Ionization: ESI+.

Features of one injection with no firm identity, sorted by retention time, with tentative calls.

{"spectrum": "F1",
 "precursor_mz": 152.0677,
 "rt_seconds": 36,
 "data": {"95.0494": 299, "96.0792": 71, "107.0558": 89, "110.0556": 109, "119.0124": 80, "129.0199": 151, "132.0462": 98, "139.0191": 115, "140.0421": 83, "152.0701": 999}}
Mass differences fit C2H2O to 110.0556. No confident formula. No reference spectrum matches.

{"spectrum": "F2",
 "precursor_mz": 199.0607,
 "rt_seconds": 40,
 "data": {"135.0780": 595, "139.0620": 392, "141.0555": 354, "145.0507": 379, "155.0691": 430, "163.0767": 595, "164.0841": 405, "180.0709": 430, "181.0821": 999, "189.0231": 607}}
The ion is C9H11O5+. A better scan would help confirm this.

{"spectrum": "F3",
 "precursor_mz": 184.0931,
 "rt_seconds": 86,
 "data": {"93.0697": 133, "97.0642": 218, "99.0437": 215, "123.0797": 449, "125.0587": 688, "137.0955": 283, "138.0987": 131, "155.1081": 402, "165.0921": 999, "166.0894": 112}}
No confident formula. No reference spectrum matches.

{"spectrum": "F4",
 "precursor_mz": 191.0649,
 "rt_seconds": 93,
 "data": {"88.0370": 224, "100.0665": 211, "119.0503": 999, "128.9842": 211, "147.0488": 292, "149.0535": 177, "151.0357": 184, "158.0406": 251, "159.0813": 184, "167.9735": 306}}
Mass differences fit C2H2O to 149.0535. No confident formula. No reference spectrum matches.

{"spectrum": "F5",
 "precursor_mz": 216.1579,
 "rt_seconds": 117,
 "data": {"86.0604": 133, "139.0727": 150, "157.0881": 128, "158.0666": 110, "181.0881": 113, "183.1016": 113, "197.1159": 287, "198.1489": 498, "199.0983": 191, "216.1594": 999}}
Low-mass fragments fit 86.0604 C4H8NO+. No confident formula. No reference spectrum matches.

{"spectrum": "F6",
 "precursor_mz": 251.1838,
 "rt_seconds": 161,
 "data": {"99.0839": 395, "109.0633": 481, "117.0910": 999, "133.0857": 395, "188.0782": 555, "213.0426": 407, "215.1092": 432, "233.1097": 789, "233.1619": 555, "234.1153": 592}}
Low-mass fragments fit 133.0857 C6H13O3+, 117.0910 C6H13O2+. Possible markers: 133.0857 (polyethylene glycol unit). No confident formula. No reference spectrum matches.

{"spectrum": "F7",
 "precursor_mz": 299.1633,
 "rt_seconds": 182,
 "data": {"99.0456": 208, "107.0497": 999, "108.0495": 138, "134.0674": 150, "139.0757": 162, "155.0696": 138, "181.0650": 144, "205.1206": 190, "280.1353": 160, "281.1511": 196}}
The ion is C19H23O3+. A better scan would help confirm this.

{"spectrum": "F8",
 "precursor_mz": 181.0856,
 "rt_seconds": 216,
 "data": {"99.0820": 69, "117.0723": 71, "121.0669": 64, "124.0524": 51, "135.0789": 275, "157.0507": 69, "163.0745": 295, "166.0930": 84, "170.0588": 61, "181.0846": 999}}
The ion is C10H13O3+.

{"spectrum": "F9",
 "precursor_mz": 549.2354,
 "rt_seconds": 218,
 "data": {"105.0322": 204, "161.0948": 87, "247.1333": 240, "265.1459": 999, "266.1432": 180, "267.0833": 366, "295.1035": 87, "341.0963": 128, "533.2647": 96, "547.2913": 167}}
Ion formula probably C28H37O11+. A better scan would help confirm this.

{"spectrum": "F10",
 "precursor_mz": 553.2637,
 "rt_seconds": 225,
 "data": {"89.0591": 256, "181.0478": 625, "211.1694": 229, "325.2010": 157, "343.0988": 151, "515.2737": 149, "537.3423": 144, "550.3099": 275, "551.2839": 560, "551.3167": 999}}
Low-mass fragments fit 89.0591 C4H9O2+. Possible markers: 89.0591 (polyethylene glycol unit). No confident formula. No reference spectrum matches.

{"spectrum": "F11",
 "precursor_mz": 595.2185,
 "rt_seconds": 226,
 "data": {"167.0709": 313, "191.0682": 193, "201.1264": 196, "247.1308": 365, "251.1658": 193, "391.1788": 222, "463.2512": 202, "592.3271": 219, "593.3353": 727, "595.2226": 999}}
No confident formula. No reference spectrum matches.

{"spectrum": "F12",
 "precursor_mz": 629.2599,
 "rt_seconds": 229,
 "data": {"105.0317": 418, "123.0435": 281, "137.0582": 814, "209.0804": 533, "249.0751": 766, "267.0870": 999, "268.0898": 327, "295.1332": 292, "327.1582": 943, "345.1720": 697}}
Low-mass fragments fit 123.0435 C7H7O2+. No confident formula. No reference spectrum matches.

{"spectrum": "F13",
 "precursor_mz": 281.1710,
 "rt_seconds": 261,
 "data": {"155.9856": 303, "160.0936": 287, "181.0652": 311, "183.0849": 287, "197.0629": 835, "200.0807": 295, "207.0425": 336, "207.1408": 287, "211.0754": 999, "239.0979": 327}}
No confident formula. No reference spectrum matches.

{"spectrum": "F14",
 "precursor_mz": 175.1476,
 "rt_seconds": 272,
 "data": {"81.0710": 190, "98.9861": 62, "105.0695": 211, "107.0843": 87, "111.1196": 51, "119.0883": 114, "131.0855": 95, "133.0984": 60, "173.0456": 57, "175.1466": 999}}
The ion is C13H19+.

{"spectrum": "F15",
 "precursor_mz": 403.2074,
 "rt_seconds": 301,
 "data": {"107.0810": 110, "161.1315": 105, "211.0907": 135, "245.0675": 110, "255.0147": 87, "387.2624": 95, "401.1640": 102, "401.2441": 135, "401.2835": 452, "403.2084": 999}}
Low-mass fragments fit 161.1315 C12H17+, 107.0810 C3H11N2O2+. No confident formula. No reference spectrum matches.

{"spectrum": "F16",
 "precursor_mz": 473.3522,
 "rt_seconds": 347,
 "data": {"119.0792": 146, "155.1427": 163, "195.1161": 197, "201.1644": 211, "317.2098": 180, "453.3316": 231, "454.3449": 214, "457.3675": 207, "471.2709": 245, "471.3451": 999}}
Low-mass fragments fit 155.1427 C10H19O+. No confident formula. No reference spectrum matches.

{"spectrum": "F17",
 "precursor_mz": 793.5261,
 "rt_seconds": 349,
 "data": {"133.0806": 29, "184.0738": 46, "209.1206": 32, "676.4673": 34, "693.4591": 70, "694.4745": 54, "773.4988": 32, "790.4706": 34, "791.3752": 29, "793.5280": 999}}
No confident formula. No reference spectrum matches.

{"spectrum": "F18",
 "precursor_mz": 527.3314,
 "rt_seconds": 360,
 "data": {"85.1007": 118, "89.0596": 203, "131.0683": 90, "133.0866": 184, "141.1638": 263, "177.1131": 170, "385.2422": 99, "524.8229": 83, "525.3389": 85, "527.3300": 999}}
Low-mass fragments fit 141.1638 C10H21+, 89.0596 C4H9O2+, 85.1007 C6H13+. Possible markers: 89.0596 (polyethylene glycol unit). No confident formula. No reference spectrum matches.

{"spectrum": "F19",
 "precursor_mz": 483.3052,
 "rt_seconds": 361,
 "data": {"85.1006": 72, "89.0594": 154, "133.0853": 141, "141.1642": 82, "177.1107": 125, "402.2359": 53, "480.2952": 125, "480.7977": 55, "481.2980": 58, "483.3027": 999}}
Low-mass fragments fit 133.0853 C6H13O3+, 89.0594 C4H9O2+, 85.1006 C6H13+. Possible markers: 133.0853 (polyethylene glycol unit), 89.0594 (polyethylene glycol unit). No confident formula. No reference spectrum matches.

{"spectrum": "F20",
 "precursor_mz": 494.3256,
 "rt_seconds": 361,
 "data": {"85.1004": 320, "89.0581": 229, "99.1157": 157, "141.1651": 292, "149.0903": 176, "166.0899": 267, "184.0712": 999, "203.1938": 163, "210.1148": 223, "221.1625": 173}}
Low-mass fragments fit 99.1157 C7H15+, 85.1004 C6H13+. No confident formula. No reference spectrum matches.

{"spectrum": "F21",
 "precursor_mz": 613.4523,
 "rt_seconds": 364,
 "data": {"85.1004": [446, "C6H13+"], "89.0593": [496, "C4H9O2+"], "133.0850": [829, "C6H13O3+"], "141.1640": [440, "C10H21+"], "177.1113": [444, "C8H17O4+"], "221.1393": 241, "397.2396": 205, "415.2541": 999, "455.2843": [259, "C21H43O10+"], "613.4575": 470}}
Ion formula probably C31H65O11+. This ion alone may not settle the call.

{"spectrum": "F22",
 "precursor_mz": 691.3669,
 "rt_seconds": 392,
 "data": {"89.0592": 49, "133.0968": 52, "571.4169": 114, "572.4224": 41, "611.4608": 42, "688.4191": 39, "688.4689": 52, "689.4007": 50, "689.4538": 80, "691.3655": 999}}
Low-mass fragments fit 133.0968 C5H13N2O2+, 89.0592 C4H9O2+. Possible markers: 89.0592 (polyethylene glycol unit). No confident formula. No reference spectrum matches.

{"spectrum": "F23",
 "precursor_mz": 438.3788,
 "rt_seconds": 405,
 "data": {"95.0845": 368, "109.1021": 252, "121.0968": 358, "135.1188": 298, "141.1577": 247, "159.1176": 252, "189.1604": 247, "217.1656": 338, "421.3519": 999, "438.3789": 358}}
The ion is C23H52NO6+. A better scan would help confirm this. Some main peaks are unassigned, so the spectrum may be mixed.

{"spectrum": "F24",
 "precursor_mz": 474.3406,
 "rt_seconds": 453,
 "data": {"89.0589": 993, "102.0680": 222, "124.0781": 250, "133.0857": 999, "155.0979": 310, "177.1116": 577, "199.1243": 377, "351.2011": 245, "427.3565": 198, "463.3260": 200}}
Low-mass fragments fit 133.0857 C6H13O3+, 89.0589 C4H9O2+. Possible markers: 133.0857 (polyethylene glycol unit), 89.0589 (polyethylene glycol unit). No confident formula. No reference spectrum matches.

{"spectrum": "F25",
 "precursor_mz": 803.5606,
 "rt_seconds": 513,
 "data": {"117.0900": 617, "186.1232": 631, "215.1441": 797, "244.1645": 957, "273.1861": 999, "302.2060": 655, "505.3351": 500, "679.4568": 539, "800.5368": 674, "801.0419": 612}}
No confident formula. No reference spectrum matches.

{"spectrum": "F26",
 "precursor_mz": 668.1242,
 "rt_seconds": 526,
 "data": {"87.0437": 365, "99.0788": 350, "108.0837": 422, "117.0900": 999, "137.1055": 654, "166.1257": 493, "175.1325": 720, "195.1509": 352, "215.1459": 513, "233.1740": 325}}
Low-mass fragments fit 87.0437 C4H7O2+. No confident formula. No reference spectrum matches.

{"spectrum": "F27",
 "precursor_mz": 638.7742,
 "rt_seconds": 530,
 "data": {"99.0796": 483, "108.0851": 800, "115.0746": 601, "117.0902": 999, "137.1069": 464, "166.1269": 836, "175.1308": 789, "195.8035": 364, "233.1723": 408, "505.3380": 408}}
Low-mass fragments fit 137.1069 C8H13N2+. No confident formula. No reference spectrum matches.

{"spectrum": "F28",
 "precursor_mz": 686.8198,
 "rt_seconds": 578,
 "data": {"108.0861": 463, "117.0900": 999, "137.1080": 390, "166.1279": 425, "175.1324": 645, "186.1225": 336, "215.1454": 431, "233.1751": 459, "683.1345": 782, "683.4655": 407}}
No confident formula. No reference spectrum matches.

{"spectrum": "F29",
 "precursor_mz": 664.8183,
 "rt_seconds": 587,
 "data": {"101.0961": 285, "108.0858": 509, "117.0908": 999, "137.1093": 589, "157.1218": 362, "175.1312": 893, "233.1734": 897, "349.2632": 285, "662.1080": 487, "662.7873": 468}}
Low-mass fragments fit 157.1218 C9H17O2+, 117.0908 C6H13O2+, 101.0961 C6H13O+. No confident formula. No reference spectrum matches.
